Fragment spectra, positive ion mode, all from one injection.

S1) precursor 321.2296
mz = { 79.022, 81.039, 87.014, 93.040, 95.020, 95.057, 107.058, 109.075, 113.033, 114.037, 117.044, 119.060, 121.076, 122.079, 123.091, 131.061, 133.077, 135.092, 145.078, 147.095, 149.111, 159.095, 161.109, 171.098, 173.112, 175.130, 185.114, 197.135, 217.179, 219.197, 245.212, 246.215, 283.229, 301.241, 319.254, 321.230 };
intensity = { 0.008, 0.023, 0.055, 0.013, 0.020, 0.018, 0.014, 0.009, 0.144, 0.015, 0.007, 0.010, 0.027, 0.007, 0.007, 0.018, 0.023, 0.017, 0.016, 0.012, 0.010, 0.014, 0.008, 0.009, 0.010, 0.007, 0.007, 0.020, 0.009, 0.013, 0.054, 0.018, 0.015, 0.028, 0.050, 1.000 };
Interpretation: Small ions: 135.092 C8H11N2+, 123.091 C7H11N2+, 121.076 C7H9N2+, 119.060 C7H7N2+. RT 6.5 min.

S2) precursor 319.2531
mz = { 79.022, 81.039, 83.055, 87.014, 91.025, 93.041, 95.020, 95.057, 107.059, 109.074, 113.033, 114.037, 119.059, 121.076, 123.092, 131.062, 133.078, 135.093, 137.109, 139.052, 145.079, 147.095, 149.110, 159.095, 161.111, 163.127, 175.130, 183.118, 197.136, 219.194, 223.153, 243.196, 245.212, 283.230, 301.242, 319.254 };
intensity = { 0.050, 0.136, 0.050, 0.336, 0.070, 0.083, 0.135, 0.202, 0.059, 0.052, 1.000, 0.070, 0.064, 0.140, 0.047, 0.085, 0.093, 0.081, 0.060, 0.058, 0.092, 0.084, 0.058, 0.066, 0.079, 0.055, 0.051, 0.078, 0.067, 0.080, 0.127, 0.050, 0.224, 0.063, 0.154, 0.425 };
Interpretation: Mass differences fit H2O to 301.242. RT 6.4 min.

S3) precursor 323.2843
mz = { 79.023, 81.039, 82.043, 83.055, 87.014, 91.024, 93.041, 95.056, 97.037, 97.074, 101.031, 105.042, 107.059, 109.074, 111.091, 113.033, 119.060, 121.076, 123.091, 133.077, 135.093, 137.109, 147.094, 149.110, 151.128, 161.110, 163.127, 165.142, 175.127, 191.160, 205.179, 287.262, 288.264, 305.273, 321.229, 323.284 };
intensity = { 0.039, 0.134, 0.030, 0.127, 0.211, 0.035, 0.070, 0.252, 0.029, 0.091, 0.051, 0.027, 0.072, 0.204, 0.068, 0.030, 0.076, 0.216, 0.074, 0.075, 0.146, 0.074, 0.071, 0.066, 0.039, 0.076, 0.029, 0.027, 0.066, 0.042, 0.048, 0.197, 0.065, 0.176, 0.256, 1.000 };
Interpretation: Mass differences fit 2 H2O to 287.262. Small ions: 123.091 C7H11N2+, 121.076 C7H9N2+, 119.060 C7H7N2+. RT 6.5 min.

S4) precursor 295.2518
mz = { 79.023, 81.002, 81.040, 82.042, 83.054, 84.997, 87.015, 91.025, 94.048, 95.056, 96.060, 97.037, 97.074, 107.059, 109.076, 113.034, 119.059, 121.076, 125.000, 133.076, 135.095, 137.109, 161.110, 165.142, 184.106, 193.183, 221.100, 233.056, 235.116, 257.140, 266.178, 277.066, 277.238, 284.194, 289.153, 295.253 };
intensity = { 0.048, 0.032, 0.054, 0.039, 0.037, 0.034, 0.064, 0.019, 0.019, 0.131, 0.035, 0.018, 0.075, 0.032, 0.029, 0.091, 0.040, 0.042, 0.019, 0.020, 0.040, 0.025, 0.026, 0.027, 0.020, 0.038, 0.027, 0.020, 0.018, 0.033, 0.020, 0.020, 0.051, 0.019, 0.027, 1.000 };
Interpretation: Unassigned. RT 6.4 min.

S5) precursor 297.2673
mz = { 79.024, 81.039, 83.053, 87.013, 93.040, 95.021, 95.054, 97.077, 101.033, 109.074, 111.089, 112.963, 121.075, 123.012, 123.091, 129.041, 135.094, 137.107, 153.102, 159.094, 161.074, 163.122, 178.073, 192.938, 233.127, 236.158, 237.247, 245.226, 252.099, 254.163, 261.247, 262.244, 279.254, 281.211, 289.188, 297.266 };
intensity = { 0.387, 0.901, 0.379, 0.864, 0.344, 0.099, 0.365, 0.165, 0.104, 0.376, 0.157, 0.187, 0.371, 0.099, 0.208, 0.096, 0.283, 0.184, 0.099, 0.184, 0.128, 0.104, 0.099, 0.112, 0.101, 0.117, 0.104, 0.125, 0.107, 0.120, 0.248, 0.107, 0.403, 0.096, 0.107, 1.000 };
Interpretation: Small ions: 97.077 C5H9N2+. RT 6.6 min.

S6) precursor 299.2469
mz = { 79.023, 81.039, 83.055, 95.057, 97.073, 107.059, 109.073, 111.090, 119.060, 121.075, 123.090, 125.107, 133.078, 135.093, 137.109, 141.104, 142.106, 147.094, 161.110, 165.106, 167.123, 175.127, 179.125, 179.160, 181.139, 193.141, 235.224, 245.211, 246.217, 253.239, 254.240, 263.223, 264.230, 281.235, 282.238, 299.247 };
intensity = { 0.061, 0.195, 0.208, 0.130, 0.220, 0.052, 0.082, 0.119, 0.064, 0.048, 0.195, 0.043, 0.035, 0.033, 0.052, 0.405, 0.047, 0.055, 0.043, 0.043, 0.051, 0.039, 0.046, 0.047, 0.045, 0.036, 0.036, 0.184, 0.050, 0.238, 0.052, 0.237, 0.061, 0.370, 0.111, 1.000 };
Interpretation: Mass differences fit H2O to 281.235. Small ions: 125.107 C7H13N2+, 119.060 C7H7N2+. RT 6.5 min.

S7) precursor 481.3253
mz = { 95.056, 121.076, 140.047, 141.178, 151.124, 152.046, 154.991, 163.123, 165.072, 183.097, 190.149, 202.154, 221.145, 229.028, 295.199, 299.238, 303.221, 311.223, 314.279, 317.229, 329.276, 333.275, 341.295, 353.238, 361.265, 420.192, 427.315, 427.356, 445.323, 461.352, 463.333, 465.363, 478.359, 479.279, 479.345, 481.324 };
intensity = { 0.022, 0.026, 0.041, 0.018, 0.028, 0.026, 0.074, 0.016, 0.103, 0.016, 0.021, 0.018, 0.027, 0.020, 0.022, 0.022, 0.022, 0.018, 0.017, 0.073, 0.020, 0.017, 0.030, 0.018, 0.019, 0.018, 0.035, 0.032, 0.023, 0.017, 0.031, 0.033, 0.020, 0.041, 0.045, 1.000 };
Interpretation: Small ions: 163.123 C10H15N2+, 121.076 C7H9N2+. RT 6.5 min.

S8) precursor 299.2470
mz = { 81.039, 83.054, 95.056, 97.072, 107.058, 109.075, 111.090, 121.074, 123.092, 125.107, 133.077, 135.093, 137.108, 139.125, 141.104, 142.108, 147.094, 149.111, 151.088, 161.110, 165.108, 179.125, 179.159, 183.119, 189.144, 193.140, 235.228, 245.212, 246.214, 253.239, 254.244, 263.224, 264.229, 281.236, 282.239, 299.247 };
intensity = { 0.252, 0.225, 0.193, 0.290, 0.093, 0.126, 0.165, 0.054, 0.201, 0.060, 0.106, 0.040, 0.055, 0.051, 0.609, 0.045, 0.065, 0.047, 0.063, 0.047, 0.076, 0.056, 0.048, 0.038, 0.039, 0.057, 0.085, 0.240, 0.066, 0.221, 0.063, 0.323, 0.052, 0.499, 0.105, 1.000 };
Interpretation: Mass differences fit H2O to 281.236, 2 H2O to 263.224. Small ions: 125.107 C7H13N2+, 123.092 C7H11N2+. RT 6.5 min.

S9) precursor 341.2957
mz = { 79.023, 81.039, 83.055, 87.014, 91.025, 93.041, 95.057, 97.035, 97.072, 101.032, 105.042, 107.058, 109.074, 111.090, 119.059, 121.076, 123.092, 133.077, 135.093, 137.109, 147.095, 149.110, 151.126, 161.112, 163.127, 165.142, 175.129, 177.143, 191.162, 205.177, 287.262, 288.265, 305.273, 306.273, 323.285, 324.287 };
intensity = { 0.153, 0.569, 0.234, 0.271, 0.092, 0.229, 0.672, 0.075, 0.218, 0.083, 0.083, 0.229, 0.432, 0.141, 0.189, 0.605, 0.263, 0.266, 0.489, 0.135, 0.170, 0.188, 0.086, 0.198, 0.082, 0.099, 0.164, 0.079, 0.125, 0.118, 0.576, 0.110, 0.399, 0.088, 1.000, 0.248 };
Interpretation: Mass differences fit H2O to 323.285, 2 H2O to 305.273, 3 H2O to 287.262. Small ions: 123.092 C7H11N2+, 121.076 C7H9N2+. RT 6.5 min.

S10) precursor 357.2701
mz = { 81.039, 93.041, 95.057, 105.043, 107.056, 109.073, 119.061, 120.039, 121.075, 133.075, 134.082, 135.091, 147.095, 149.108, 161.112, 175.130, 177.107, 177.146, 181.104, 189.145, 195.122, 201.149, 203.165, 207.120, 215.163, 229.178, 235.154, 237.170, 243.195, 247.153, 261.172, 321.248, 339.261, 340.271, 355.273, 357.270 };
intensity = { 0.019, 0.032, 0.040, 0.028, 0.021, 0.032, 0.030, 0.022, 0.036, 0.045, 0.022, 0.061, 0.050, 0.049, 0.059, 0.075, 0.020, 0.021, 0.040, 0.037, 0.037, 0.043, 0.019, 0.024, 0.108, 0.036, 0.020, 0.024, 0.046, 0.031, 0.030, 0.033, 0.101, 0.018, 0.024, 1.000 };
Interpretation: Mass differences fit 2 H2O to 321.248. Small ions: 135.091 C8H11N2+, 133.075 C8H9N2+. RT 6.5 min.

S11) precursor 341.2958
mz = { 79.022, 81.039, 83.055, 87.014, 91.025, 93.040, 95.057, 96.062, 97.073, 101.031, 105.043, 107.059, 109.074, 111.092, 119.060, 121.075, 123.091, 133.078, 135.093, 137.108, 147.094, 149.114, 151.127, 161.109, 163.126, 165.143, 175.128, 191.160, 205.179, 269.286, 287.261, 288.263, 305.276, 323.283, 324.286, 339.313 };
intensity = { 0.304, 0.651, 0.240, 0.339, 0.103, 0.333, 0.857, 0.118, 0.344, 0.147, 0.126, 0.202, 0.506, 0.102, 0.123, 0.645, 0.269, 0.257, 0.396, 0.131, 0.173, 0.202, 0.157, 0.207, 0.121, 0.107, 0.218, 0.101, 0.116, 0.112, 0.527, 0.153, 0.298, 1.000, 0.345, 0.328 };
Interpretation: Mass differences fit H2O to 323.283. Small ions: 123.091 C7H11N2+, 119.060 C7H7N2+, 111.092 C6H11N2+. RT 6.5 min.

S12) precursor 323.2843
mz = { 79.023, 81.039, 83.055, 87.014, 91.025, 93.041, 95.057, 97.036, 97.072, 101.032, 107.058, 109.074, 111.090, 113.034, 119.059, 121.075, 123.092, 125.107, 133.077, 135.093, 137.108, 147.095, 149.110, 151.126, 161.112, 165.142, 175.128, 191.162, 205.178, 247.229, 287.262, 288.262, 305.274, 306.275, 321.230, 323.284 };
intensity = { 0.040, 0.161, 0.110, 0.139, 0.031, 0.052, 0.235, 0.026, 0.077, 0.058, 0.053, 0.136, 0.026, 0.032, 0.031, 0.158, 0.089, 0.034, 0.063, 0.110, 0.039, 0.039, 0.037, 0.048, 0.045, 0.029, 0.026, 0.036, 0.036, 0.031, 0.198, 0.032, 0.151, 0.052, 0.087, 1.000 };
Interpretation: Mass differences fit 2 H2O to 287.262. Small ions: 123.092 C7H11N2+. RT 6.5 min.

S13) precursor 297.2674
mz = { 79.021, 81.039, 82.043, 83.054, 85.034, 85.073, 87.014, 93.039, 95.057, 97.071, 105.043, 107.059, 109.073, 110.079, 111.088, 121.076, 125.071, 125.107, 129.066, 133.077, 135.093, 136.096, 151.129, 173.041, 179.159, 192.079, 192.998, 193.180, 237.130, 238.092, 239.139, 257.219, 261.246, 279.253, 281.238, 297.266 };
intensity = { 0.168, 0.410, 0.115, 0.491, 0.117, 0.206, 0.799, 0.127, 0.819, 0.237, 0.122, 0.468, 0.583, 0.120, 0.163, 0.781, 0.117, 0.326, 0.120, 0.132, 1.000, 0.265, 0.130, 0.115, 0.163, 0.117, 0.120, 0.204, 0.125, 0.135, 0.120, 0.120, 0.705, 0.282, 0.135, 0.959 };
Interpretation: Unknown. RT 6.6 min.

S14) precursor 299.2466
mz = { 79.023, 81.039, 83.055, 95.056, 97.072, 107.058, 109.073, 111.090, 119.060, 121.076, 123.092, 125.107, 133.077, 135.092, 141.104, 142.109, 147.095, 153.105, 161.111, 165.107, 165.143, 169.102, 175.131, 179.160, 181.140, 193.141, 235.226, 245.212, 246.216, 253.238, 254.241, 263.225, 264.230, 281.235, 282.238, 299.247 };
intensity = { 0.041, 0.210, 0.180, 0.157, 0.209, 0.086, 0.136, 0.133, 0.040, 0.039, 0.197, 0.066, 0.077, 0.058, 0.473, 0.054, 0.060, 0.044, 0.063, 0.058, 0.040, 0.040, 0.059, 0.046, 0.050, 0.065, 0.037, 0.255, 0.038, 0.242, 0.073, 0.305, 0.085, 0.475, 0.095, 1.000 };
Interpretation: Mass differences fit H2O to 281.235, 2 H2O to 263.225. Small ions: 125.107 C7H13N2+, 123.092 C7H11N2+, 121.076 C7H9N2+, 119.060 C7H7N2+. RT 6.5 min.

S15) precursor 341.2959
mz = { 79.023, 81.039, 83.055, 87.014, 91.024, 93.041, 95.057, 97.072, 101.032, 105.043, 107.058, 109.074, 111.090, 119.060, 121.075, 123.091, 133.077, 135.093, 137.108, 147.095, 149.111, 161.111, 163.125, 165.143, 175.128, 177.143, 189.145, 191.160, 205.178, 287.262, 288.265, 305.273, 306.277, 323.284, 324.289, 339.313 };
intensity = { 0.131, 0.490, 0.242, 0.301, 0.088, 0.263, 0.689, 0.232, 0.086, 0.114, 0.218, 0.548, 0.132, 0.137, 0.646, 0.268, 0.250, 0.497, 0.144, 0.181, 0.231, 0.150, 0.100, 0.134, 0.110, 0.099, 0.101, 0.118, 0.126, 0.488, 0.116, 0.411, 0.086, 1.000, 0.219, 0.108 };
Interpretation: Mass differences fit H2O to 323.284, 2 H2O to 305.273, 3 H2O to 287.262. Small ions: 137.108 C8H13N2+, 123.091 C7H11N2+, 121.075 C7H9N2+, 119.060 C7H7N2+. RT 6.5 min.

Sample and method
Source: Homo sapiens
MS platform: maXis
Run details: treatment: storage in 95% ethanol; material: feces on swab
Dataset: 20200205 FecalKit LCMS Evaluation
Accession: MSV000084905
